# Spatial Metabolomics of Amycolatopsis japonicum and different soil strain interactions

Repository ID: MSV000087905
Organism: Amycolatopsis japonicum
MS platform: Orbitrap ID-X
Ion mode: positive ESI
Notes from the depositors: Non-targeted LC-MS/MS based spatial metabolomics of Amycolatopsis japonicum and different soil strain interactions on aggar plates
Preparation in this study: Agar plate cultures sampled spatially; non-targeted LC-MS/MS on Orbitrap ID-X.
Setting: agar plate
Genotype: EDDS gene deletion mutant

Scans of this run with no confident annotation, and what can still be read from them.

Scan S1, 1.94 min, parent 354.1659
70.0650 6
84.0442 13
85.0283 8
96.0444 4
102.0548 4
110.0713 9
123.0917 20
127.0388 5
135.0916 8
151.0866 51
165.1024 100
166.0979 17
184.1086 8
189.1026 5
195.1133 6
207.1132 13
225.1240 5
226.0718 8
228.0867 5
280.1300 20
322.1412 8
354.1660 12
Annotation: Peaks explained: 166.0979 C8H12N3O+, 165.1024 C9H13N2O+, 151.0866 C8H11N2O+, 123.0917 C7H11N2+. Ion formula probably C16H24N3O6+. (p = 0.65)

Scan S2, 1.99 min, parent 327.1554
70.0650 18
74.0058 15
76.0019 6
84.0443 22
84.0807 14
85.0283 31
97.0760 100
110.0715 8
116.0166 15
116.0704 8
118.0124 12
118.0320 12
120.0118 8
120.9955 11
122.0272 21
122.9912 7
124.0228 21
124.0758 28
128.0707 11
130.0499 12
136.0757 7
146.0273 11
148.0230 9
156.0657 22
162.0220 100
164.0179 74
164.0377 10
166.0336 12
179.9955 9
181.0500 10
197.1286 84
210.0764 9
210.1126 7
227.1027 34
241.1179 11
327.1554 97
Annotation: Ion formula probably C15H23N2O6+. A better scan would help confirm this. (p = 0.87)

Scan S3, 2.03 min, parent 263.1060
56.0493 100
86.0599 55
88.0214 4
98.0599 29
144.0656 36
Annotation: Fragment formulas: 144.0656 C6H10NO3+, 98.0599 C5H8NO+, 88.0214 C3H6NS+, 86.0599 C4H8NO+, 56.0493 C3H6N+. [M+H]+ of C10H18N2O4S, probably 2-acetamido-4-(2-acetamidoethylsulfanyl)butanoic acid, CC(=O)NCCSCCC(NC(C)=O)C(=O)O. Class: Carboxylic acids and derivatives. (p = 0.71).
Structure candidates for C10H18N2O4S [M+H]+, most likely first: 2-acetamido-4-(2-acetamidoethylsulfanyl)butanoic acid, CC(=O)NCCSCCC(NC(C)=O)C(=O)O 0.71; something else 0.29

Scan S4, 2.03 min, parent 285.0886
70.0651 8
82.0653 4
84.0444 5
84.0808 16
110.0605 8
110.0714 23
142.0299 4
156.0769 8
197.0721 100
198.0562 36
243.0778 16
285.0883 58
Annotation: Tentatively 2-acetamido-4-(2-acetamidoethylsulfanyl)butanoic acid, CC(=O)NCCSCCC(NC(C)=O)C(=O)O (C10H18N2O4S, [M+Na]+). Another ion of the same compound would help confirm this. (p = 0.65)

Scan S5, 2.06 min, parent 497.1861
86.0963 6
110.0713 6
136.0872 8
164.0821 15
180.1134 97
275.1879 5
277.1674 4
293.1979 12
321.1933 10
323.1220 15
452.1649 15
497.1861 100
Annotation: C19H30N4NaO10+; most likely C19H30N4O10 as [M+Na]+. No structure assigned. Another ion of the same compound would help confirm this. (p = 0.82)

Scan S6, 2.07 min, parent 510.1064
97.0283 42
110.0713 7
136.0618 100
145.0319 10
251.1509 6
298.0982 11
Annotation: Fragments: 298.0982 C9H21N3O4PS+, 136.0618 C5H6N5+, 97.0283 C5H5O2+. C16H25N5O10PS+; most likely C16H24N5O10PS as [M+H]+. No structure assigned. Class: Purine nucleotides. (p = 0.82).
Structure candidates for C16H24N5O10PS [M+H]+, most likely first: CSCC1OC(n2cnc3c(=N)n(C4OC(COP(=O)(O)O)C(O)C4O)cnc32)C(O)C1O (in silico) 0.11; something else 0.89

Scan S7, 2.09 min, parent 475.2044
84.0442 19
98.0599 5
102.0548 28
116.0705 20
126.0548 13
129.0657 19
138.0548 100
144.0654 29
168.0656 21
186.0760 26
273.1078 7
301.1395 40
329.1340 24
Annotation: Peaks explained: 301.1395 C13H21N2O6+, 138.0548 C7H8NO2+. The ion is C19H31N4O10+. Class: Carboxylic acids and derivatives. (p = 0.99).
Structure candidates, most likely first: (NAM)-Aq, CC(=O)NC1C(O)OC(CO)C(O)C1OC(C)C(=O)NC(C)C(=O)NC(CCC(=O)O)C(N)=O as [M+H-H2O]+ 0.23; CC(=O)NC1C2OCC(O2)C(O)C1OC(C)C(=O)NC(C)C(=O)NC(CCC(=O)O)C(N)=O as [M+H]+ (in silico) 0.08; CC(=O)NC(C=O)C(OC(C)C(=O)NC(C)C(=O)NC(CCC(=O)O)C(N)=O)C(O)C(O)CO as [M+H-H2O]+ 0.03; something else 0.66

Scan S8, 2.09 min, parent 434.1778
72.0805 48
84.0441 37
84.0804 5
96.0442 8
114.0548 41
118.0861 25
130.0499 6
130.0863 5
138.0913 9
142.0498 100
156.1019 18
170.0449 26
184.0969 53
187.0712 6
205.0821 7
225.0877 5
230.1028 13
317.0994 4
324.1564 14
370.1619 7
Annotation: Peaks explained: 184.0969 C9H14NO3+, 142.0498 C6H8NO3+, 114.0548 C5H8NO2+, 72.0805 C4H10N+. Ion formula probably C17H28N3O10+. (p = 0.51)

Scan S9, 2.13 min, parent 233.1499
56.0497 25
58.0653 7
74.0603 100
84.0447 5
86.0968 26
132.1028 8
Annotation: Fragment formulas: 86.0968 C5H12N+, 74.0603 C3H8NO+, 56.0497 C3H6N+. C10H21N2O4+; most likely C10H20N2O4 as [M+H]+. No structure assigned. (p = 0.99).
Structure candidates for C10H20N2O4 [M+H]+, most likely first: Threonylleucine, CC(C)CC(NC(=O)C(N)C(C)O)C(=O)O 0.30; Thr-Ile, CCC(C)C(NC(=O)C(N)C(C)O)C(=O)O 0.10; something else 0.60

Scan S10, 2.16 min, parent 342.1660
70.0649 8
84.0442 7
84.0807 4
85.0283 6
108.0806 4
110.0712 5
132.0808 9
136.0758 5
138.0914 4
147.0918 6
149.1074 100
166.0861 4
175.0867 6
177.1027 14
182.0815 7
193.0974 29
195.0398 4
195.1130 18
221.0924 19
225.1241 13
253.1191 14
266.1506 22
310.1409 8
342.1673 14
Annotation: Assigned ions: 193.0974 C10H13N2O2+, 149.1074 C9H13N2+. Ion formula probably C15H24N3O6+. Possibly formed in the source. (p = 0.63)

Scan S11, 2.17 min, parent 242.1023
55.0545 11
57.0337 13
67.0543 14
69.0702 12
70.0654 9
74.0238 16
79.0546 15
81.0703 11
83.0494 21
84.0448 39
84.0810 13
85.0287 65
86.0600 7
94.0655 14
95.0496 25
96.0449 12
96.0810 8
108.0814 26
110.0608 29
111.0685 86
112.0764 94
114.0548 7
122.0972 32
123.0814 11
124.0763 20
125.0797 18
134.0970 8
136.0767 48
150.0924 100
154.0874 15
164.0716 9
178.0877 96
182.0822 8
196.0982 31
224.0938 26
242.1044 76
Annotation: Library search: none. Formula: undetermined. Mass differences fit C5H8O4 to 110.0608, C6H10O4 to 96.0449. Low-mass fragments fit 95.0496 C6H7O+, 85.0287 C4H5O2+, 84.0448 C4H6NO+. Often a marker: 84.0448 (glutamate or glutamine fragment); isomers are possible.

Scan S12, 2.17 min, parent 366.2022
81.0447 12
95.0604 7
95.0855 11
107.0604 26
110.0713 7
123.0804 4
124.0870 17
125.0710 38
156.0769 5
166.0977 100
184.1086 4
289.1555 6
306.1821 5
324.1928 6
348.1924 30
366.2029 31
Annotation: C18H28N3O5+; most likely C18H27N3O5 as [M+H]+. No structure assigned. A better scan would help confirm this. (p = 0.79).
Structure candidates for C18H27N3O5 [M+H]+, most likely first: Phe-Thr-Val, CC(C)C(NC(=O)C(NC(=O)C(N)Cc1ccccc1)C(C)O)C(=O)O 0.12; Phe-Ser-Ile, CCC(C)C(NC(=O)C(CO)NC(=O)C(N)Cc1ccccc1)C(=O)O 0.06; Phe-Ile-Ser, CCC(C)C(NC(=O)C(N)Cc1ccccc1)C(=O)NC(CO)C(=O)O 0.06; Phe-Ser-Leu, CC(C)CC(NC(=O)C(CO)NC(=O)C(N)Cc1ccccc1)C(=O)O 0.06; Phe-Leu-Ser, CC(C)CC(NC(=O)C(N)Cc1ccccc1)C(=O)NC(CO)C(=O)O 0.04; something else 0.66

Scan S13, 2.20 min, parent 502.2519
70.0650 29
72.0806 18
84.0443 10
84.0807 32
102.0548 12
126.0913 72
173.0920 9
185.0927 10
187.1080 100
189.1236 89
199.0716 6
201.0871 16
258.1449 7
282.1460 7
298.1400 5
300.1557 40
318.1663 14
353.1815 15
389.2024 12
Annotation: C21H36N5O9+; most likely C21H35N5O9 as [M+H]+. No structure assigned. A better scan would help confirm this. (p = 0.79)

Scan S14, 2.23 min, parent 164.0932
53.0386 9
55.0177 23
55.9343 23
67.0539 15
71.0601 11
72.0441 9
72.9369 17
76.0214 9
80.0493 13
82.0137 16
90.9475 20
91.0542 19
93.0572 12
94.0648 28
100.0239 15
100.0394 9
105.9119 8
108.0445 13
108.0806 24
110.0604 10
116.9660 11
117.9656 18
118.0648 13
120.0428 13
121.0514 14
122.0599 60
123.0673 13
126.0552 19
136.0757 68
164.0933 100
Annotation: Ion formula probably C7H10N5+. The call may need more than this one scan.

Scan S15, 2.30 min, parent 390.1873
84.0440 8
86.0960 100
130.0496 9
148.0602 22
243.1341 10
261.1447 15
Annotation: Main product ions: 261.1447 C11H21N2O5+, 243.1341 C11H19N2O4+, 148.0602 C5H10NO4+, 130.0496 C5H8NO3+, 86.0960 C5H12N+, 84.0440 C4H6NO+. Tentatively Leu-Glu-Glu, CC(C)CC(N)C(=O)NC(CCC(=O)O)C(=O)NC(CCC(=O)O)C(=O)O or a related isomer (C16H27N3O8, [M+H]+). (p = 0.52).
Structure candidates for C16H27N3O8 [M+H]+, most likely first: Leu-Glu-Glu, CC(C)CC(N)C(=O)NC(CCC(=O)O)C(=O)NC(CCC(=O)O)C(=O)O 0.33; Ile-Glu-Glu, CCC(C)C(N)C(=O)NC(CCC(=O)O)C(=O)NC(CCC(=O)O)C(=O)O 0.06; something else 0.61

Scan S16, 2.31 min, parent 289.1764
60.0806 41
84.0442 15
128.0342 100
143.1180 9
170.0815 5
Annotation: Ion formula probably C13H25N2O5+. (p = 0.57)
